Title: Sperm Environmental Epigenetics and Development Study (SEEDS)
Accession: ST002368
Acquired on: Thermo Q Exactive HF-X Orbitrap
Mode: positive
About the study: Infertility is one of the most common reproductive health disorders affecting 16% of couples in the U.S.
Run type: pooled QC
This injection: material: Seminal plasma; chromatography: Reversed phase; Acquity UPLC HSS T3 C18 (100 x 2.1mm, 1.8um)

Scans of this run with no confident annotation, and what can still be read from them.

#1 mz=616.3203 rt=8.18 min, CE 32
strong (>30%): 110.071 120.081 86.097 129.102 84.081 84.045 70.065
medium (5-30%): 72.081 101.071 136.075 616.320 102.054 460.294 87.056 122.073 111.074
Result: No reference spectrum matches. Formula: undetermined. Low-mass fragments fit 129.102 C6H13N2O+, 120.081 C8H10N+, 110.071 C5H8N3+, 101.071 C4H9N2O+, 86.097 C5H12N+, 84.081 C5H10N+, 84.045 C4H6NO+, 72.081 C4H10N+, 70.065 C4H8N+. The spectrum may be mixed.

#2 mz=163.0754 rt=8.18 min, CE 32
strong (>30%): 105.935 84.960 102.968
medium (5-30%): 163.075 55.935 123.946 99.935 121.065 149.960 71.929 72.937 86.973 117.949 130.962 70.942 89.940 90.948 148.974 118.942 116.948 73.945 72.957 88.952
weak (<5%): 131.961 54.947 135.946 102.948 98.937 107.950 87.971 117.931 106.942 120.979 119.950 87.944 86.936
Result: Reads as inorganic or metal-containing ion. The spectrum may be mixed.

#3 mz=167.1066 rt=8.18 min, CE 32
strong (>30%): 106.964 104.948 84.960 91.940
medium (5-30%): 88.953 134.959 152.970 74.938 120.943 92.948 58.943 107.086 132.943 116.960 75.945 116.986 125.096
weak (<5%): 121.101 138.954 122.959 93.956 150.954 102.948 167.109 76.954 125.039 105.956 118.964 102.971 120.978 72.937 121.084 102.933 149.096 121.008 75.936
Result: Reads as inorganic or metal-containing ion. The spectrum may be mixed.
